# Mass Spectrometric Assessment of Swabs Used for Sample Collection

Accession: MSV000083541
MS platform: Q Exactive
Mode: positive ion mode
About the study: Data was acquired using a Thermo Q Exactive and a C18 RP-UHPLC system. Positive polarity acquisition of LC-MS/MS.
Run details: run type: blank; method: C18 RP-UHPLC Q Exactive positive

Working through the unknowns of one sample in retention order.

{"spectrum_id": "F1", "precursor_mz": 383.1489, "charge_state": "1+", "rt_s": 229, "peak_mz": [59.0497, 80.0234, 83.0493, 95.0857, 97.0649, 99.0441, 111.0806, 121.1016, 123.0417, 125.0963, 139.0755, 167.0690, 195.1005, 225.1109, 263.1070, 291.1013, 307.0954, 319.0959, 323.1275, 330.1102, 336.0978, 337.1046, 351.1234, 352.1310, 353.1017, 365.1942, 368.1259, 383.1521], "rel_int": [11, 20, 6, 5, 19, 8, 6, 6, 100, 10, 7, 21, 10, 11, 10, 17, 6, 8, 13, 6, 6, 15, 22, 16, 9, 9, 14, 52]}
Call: Neutral losses: CH4O to 351.1234, C2H4O2 to 323.1275. Low-mass fragments fit 125.0963 C8H13O+, 111.0806 C7H11O+, 99.0441 C5H7O2+, 97.0649 C6H9O+, 95.0857 C7H11+, 83.0493 C5H7O+, 59.0497 C3H7O+.

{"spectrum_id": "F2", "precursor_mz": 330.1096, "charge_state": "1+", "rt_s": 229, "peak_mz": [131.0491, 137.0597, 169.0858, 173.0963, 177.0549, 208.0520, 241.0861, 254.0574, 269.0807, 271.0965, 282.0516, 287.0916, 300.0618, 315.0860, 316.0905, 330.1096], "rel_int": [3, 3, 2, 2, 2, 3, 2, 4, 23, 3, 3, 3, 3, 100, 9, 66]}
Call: Formula candidates: C14H21NO6P+ (score 0.45, explains 87%).

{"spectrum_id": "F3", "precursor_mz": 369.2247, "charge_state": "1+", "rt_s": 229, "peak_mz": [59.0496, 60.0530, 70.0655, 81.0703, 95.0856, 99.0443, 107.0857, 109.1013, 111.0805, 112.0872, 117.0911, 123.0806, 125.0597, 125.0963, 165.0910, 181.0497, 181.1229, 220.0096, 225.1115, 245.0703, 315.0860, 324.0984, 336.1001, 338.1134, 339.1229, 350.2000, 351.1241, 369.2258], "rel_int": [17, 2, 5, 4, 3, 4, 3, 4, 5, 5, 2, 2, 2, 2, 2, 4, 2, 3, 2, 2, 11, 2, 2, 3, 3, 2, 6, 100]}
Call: Low-mass fragments fit 125.0963 C8H13O+, 125.0597 C7H9O2+, 123.0806 C8H11O+, 117.0911 C6H13O2+, 112.0872 C5H10N3+, 111.0805 C7H11O+, 109.1013 C8H13+, 107.0857 C8H11+, 99.0443 C5H7O2+, 95.0856 C7H11+, 81.0703 C6H9+, 70.0655 C4H8N+, 59.0496 C3H7O+.

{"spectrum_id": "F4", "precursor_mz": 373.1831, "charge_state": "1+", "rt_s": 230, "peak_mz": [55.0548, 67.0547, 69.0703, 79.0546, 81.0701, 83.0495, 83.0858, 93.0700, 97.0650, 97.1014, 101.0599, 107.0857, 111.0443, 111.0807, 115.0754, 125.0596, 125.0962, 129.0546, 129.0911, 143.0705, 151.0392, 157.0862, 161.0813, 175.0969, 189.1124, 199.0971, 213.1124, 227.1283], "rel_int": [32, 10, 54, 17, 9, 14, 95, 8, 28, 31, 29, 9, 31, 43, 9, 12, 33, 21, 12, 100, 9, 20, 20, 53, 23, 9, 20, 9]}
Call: Formula candidates: C16H30NaO8+ (score 0.26, explains 100%). Low-mass fragments fit 157.0862 C8H13O3+, 143.0705 C7H11O3+, 129.0911 C7H13O2+, 129.0546 C6H9O3+, 125.0962 C8H13O+, 125.0596 C7H9O2+, 115.0754 C6H11O2+, 111.0807 C7H11O+, 111.0443 C6H7O2+, 107.0857 C8H11+, 101.0599 C5H9O2+, 97.1014 C7H13+, 97.0650 C6H9O+, 93.0700 C7H9+, 83.0858 C6H11+, 83.0495 C5H7O+, 81.0701 C6H9+, 79.0546 C6H7+, 69.0703 C5H9+, 67.0547 C5H7+, 55.0548 C4H7+.

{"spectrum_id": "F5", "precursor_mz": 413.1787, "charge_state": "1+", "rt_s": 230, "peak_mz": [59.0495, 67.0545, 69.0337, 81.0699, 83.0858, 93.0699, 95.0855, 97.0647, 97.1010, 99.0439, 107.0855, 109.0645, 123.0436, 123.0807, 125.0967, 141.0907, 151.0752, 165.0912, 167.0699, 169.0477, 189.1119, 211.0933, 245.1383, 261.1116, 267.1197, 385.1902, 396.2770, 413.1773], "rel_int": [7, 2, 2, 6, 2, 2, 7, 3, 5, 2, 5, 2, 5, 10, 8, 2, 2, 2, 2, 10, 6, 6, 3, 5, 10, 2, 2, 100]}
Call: Ion C18H30NaO9+, likely [M+Na]+ of C18H30O9; structure open. A better scan would help confirm this.
Peak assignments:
413.1773: precursor
267.1197: C12H20NaO5+ (loss of C6H10O4)
261.1116: C15H17O4+ (loss of C3H13NaO5)
245.1383: C12H21O5+ (loss of C6H9NaO4)
211.0933: C9H16NaO4+
189.1119: C9H17O4+
169.0477: C6H10NaO4+
167.0699: C9H11O3+
165.0912: C10H13O2+
151.0752: C9H11O2+
141.0907: C8H13O2+
125.0967: C8H13O+
123.0807: C8H11O+
123.0436: C7H7O2+
109.0645: C7H9O+
107.0855: C8H11+
99.0439: C5H7O2+
97.1010: C7H13+
97.0647: C6H9O+
95.0855: C7H11+
93.0699: C7H9+
83.0858: C6H11+
81.0699: C6H9+
69.0337: C4H5O+
67.0545: C5H7+
59.0495: C3H7O+

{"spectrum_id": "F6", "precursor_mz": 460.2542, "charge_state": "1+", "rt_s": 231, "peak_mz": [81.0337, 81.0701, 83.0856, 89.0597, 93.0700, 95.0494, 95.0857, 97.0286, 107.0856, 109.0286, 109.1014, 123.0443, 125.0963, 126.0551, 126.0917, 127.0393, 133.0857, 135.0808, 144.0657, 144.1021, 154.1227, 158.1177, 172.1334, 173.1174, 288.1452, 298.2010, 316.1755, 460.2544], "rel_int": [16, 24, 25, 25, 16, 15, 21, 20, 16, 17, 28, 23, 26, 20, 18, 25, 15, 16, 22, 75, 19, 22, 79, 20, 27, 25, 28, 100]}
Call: Best ion formula, uncertain: C22H38NO9+. A better scan would help confirm this.
Peak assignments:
460.2544: precursor
316.1755: C15H26NO6+ (loss of C7H12O3)
298.2010: C16H28NO4+ (loss of C6H10O5)
288.1452: C13H22NO6+ (loss of C9H16O3)
173.1174: C9H17O3+
172.1334: C9H18NO2+
158.1177: C8H16NO2+
154.1227: C9H16NO+
144.1021: C7H14NO2+
144.0657: C6H10NO3+
135.0808: C9H11O+
133.0857: C6H13O3+
127.0393: C6H7O3+
126.0917: C7H12NO+
126.0551: C6H8NO2+
125.0963: C8H13O+
123.0443: C7H7O2+
109.1014: C8H13+
109.0286: C6H5O2+
107.0856: C8H11+
97.0286: C5H5O2+
95.0857: C7H11+
95.0494: C6H7O+
93.0700: C7H9+
89.0597: C4H9O2+
83.0856: C6H11+
81.0701: C6H9+
81.0337: C5H5O+

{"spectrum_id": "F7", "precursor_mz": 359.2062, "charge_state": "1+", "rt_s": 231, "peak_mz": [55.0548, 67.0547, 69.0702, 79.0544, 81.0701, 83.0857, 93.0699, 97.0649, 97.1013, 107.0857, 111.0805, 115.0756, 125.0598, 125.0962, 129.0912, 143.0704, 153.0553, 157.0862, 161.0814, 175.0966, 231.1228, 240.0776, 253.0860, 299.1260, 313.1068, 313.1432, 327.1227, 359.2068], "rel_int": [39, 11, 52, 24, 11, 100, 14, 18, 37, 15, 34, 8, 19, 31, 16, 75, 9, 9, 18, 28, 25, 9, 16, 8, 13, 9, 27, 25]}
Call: Best ion formula, uncertain: C18H31O7+.
Possible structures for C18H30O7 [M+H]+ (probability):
9-[(8-carboxyoctanoyl)oxy]-9-oxononanoic acid, O=C(O)CCCCCCCC(=O)OC(=O)CCCCCCCC(=O)O, p=16%
none of these, p=84%
Peak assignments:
359.2068: precursor
231.1228: C11H19O5+ (loss of C7H12O2)
175.0966: C8H15O4+ (loss of C10H16O3)
161.0814: C7H13O4+ (loss of C11H18O3)
157.0862: C8H13O3+
153.0553: C8H9O3+
143.0704: C7H11O3+
129.0912: C7H13O2+
125.0962: C8H13O+
125.0598: C7H9O2+
115.0756: C6H11O2+
111.0805: C7H11O+
107.0857: C8H11+
97.1013: C7H13+
97.0649: C6H9O+
93.0699: C7H9+
83.0857: C6H11+
81.0701: C6H9+
79.0544: C6H7+
69.0702: C5H9+
67.0547: C5H7+
55.0548: C4H7+

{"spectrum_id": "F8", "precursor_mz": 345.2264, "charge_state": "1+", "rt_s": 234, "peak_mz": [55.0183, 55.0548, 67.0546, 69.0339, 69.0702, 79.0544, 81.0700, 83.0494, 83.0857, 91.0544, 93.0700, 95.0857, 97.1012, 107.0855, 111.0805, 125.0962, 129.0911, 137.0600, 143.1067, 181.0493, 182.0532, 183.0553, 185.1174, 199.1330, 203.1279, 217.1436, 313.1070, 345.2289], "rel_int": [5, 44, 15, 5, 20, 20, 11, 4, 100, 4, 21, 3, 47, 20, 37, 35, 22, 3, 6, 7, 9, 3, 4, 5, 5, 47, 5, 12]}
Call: Best ion formula, uncertain: C18H33O6+.
Peak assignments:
345.2289: precursor
217.1436: C11H21O4+ (loss of C7H12O2)
203.1279: C10H19O4+ (loss of C8H14O2)
199.1330: C11H19O3+ (loss of C7H14O3)
185.1174: C10H17O3+ (loss of C8H16O3)
181.0493: C9H9O4+ (loss of C9H24O2)
143.1067: C8H15O2+
129.0911: C7H13O2+
125.0962: C8H13O+
111.0805: C7H11O+
107.0855: C8H11+
97.1012: C7H13+
93.0700: C7H9+
91.0544: C7H7+
83.0857: C6H11+
81.0700: C6H9+
79.0544: C6H7+
69.0702: C5H9+
69.0339: C4H5O+
67.0546: C5H7+
55.0548: C4H7+
55.0183: C3H3O+

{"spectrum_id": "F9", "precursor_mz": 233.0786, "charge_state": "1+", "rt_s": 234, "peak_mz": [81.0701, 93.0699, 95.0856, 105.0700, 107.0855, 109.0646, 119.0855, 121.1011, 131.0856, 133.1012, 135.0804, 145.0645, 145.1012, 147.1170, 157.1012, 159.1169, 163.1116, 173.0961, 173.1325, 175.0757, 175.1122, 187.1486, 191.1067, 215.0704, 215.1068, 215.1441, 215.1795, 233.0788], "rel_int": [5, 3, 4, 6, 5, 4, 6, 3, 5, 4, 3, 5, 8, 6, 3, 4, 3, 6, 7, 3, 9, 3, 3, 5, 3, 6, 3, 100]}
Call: Best ion formula, uncertain: C11H14NaO4+.
Peak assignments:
233.0788: precursor
175.0757: C11H11O2+ (loss of H3NaO2)
145.0645: C10H9O+ (loss of CH5NaO3)
135.0804: C9H11O+ (loss of C2H3NaO3)
131.0856: C10H11+ (loss of CH3NaO4)
119.0855: C9H11+ (loss of C2H3NaO4)
109.0646: C7H9O+ (loss of C4H5NaO3)
107.0855: C8H11+ (loss of C3H3NaO4)
105.0700: C8H9+ (loss of C3H5NaO4)
95.0856: C7H11+ (loss of C4H3NaO4)
93.0699: C7H9+ (loss of C4H5NaO4)
81.0701: C6H9+ (loss of C5H5NaO4)

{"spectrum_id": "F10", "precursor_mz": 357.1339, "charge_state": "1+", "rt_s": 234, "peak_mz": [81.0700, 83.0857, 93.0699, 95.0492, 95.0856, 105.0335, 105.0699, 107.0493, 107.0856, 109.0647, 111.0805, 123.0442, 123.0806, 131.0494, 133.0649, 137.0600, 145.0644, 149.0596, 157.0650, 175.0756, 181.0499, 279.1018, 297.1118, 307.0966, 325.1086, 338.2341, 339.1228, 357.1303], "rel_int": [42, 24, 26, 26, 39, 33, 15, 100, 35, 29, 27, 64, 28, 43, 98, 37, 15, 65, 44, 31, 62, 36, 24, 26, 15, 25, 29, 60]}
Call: Formula candidates: C20H21O6+ (score 0.88, explains 100%). Under C20H21O6+: fragment formulas: 339.1228 C20H19O5+, 325.1086 C19H17O5+, 307.0966 C19H15O4+, 297.1118 C18H17O4+, 279.1018 C18H15O3+, 181.0499 C9H9O4+, 175.0756 C11H11O2+, 157.0650 C11H9O+, 149.0596 C9H9O2+, 145.0644 C10H9O+, 137.0600 C8H9O2+, 133.0649 C9H9O+, 131.0494 C9H7O+, 123.0806 C8H11O+, 123.0442 C7H7O2+, 111.0805 C7H11O+, 109.0647 C7H9O+, 107.0856 C8H11+, 107.0493 C7H7O+, 105.0699 C8H9+, 105.0335 C7H5O+, 95.0856 C7H11+, 95.0492 C6H7O+, 93.0699 C7H9+, 83.0857 C6H11+, 81.0700 C6H9+. Neutral losses: H2O to 339.1228, CH4O to 325.1086.

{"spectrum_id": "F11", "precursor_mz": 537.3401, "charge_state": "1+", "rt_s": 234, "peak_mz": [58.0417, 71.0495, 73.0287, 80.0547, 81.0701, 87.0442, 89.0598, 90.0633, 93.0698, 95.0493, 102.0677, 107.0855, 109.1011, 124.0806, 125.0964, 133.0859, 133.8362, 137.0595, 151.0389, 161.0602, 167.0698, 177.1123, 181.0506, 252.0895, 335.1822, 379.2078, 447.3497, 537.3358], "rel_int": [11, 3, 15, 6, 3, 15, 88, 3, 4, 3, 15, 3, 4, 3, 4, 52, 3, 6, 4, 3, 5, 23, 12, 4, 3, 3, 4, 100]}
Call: Low-mass fragments fit 133.0859 C6H13O3+, 89.0598 C4H9O2+, 87.0442 C4H7O2+, 73.0287 C3H5O2+.

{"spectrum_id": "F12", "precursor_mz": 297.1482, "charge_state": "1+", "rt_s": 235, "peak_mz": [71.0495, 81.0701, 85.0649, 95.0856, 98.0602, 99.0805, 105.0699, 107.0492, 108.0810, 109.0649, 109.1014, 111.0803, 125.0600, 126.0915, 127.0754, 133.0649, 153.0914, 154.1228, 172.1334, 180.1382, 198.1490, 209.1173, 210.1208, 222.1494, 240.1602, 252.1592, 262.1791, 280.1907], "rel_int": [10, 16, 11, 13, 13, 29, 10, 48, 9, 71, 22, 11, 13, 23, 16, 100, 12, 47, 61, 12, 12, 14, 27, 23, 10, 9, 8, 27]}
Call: Best ion formula, uncertain: C19H21O3+.
Possible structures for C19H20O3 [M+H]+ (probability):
1,7-bis(4-hydroxyphenyl)-6-hepten-3-one, O=C(CCC=Cc1ccc(O)cc1)CCc1ccc(O)cc1, p=14%
none of these, p=86%
Peak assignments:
209.1173: C12H17O3+ (loss of C7H4)
153.0914: C9H13O2+ (loss of C10H8O)
133.0649: C9H9O+ (loss of C10H12O2)
127.0754: C7H11O2+ (loss of C12H10O)
125.0600: C7H9O2+ (loss of C12H12O)
111.0803: C7H11O+ (loss of C12H10O2)
109.1014: C8H13+ (loss of C11H8O3)
109.0649: C7H9O+ (loss of C12H12O2)
107.0492: C7H7O+ (loss of C12H14O2)
105.0699: C8H9+ (loss of C11H12O3)
99.0805: C6H11O+ (loss of C13H10O2)
95.0856: C7H11+
85.0649: C5H9O+
81.0701: C6H9+
71.0495: C4H7O+

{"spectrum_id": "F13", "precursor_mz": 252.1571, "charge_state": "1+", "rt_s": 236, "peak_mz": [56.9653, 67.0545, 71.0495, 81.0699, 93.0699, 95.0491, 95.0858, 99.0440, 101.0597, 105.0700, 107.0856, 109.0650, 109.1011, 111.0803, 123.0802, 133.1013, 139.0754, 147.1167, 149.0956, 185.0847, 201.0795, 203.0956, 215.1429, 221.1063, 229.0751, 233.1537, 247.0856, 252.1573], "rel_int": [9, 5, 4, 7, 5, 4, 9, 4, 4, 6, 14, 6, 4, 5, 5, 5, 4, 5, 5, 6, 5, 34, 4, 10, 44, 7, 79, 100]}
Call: Low-mass fragments fit 111.0803 C7H11O+, 109.1011 C8H13+, 101.0597 C5H9O2+, 99.0440 C5H7O2+, 95.0858 C7H11+, 81.0699 C6H9+, 71.0495 C4H7O+, 67.0545 C5H7+.

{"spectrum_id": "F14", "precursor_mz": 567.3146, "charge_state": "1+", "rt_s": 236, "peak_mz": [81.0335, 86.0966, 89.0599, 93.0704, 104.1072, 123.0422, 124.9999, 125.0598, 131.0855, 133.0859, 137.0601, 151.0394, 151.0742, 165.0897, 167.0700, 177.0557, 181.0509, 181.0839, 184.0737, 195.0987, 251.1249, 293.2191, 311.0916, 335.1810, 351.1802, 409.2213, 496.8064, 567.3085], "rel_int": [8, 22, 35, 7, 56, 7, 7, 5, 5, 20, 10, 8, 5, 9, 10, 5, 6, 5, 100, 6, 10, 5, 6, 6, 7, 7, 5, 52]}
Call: Low-mass fragments fit 137.0601 C8H9O2+, 133.0859 C6H13O3+, 131.0855 C10H11+, 104.1072 C5H14NO+, 93.0704 C7H9+, 89.0599 C4H9O2+, 86.0966 C5H12N+, 81.0335 C5H5O+.

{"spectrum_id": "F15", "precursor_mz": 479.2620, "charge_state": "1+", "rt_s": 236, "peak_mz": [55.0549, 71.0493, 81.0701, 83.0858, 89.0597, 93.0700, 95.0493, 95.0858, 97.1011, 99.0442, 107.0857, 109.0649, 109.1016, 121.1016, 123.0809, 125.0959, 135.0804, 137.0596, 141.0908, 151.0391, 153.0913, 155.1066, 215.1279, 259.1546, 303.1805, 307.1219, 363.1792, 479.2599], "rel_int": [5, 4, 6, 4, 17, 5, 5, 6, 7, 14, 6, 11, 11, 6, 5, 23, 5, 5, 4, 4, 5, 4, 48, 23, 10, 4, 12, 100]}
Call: Formula candidates: C26H39O8+ (score 0.24, explains 100%). Low-mass fragments fit 155.1066 C9H15O2+, 135.0804 C9H11O+, 123.0809 C8H11O+, 109.1016 C8H13+, 109.0649 C7H9O+, 107.0857 C8H11+, 99.0442 C5H7O2+, 97.1011 C7H13+, 95.0858 C7H11+, 95.0493 C6H7O+, 93.0700 C7H9+, 89.0597 C4H9O2+, 83.0858 C6H11+, 81.0701 C6H9+, 71.0493 C4H7O+, 55.0549 C4H7+.

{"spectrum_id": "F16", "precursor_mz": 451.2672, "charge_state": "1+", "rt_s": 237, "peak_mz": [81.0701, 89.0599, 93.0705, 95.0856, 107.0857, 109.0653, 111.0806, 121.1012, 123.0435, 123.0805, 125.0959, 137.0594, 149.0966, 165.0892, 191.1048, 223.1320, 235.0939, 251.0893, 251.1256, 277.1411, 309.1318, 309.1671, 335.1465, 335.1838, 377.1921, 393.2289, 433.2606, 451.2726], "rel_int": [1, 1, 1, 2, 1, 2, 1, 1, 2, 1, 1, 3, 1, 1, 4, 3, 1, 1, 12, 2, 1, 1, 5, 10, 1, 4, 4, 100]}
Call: Formula candidates: C23H40NaO7+ (score 0.09, explains 94%). Low-mass fragments fit 149.0966 C10H13O+, 123.0805 C8H11O+, 111.0806 C7H11O+, 109.0653 C7H9O+, 107.0857 C8H11+, 95.0856 C7H11+, 93.0705 C7H9+, 89.0599 C4H9O2+, 81.0701 C6H9+.

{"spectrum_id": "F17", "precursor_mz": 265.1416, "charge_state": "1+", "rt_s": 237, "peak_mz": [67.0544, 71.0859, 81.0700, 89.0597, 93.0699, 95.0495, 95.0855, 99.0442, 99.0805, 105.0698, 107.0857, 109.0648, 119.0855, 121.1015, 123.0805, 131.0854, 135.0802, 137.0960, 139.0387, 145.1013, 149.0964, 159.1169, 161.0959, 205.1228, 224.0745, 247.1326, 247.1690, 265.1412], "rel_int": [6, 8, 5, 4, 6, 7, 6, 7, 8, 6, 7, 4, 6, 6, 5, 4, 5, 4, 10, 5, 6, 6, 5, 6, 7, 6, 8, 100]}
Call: Best ion formula, uncertain: C13H22NaO4+. A better scan would help confirm this.
Peak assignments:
265.1412: precursor
205.1228: C13H17O2+ (loss of H5NaO2)
161.0959: C11H13O+ (loss of C2H9NaO3)
159.1169: C12H15+ (loss of CH7NaO4)
149.0964: C10H13O+ (loss of C3H9NaO3)
145.1013: C11H13+ (loss of C2H9NaO4)
139.0387: C7H7O3+ (loss of C6H15NaO)
137.0960: C9H13O+ (loss of C4H9NaO3)
135.0802: C9H11O+ (loss of C4H11NaO3)
131.0854: C10H11+ (loss of C3H11NaO4)
123.0805: C8H11O+ (loss of C5H11NaO3)
119.0855: C9H11+ (loss of C4H11NaO4)
109.0648: C7H9O+ (loss of C6H13NaO3)
107.0857: C8H11+ (loss of C5H11NaO4)
105.0698: C8H9+ (loss of C5H13NaO4)
99.0805: C6H11O+ (loss of C7H11NaO3)
99.0442: C5H7O2+ (loss of C8H15NaO2)
95.0855: C7H11+ (loss of C6H11NaO4)
95.0495: C6H7O+ (loss of C7H15NaO3)
93.0699: C7H9+ (loss of C6H13NaO4)
89.0597: C4H9O2+ (loss of C9H13NaO2)
81.0700: C6H9+ (loss of C7H13NaO4)
71.0859: C5H11+ (loss of C8H11NaO4)
67.0544: C5H7+ (loss of C8H15NaO4)

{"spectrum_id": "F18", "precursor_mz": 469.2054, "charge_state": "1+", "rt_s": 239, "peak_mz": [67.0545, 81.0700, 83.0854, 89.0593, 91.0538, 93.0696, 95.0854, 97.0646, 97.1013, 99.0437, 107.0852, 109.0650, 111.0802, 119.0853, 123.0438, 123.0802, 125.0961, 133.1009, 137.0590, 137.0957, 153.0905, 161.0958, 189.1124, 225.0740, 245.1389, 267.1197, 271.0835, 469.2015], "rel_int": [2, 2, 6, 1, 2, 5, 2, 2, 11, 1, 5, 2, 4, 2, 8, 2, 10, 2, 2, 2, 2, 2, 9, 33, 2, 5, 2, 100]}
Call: Low-mass fragments fit 133.1009 C10H13+, 125.0961 C8H13O+, 109.0650 C7H9O+, 107.0852 C8H11+, 97.1013 C7H13+, 97.0646 C6H9O+, 95.0854 C7H11+, 93.0696 C7H9+, 91.0538 C7H7+, 83.0854 C6H11+, 81.0700 C6H9+, 67.0545 C5H7+.

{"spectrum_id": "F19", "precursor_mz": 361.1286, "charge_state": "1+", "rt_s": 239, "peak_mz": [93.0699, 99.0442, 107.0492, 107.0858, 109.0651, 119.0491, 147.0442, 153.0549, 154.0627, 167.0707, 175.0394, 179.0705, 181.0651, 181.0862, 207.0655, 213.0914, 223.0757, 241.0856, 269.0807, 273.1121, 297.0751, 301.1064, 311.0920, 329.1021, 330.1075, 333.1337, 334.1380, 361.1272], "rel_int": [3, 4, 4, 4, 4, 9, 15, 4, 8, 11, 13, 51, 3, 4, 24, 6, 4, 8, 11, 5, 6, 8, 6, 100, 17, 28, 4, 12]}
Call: Ion C19H21O7+, likely [M+H]+ of C19H20O7; structure open.
Peak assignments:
361.1272: precursor
333.1337: C18H21O6+ (loss of CO)
329.1021: C18H17O6+ (loss of CH4O)
311.0920: C18H15O5+ (loss of CH6O2)
301.1064: C17H17O5+ (loss of C2H4O2)
297.0751: C17H13O5+ (loss of C2H8O2)
273.1121: C16H17O4+ (loss of C3H4O3)
269.0807: C16H13O4+ (loss of C3H8O3)
241.0856: C15H13O3+ (loss of C4H8O4)
213.0914: C14H13O2+ (loss of C5H8O5)
207.0655: C11H11O4+ (loss of C8H10O3)
179.0705: C10H11O3+ (loss of C9H10O4)
175.0394: C10H7O3+ (loss of C9H14O4)
167.0707: C9H11O3+ (loss of C10H10O4)
147.0442: C9H7O2+
119.0491: C8H7O+
109.0651: C7H9O+
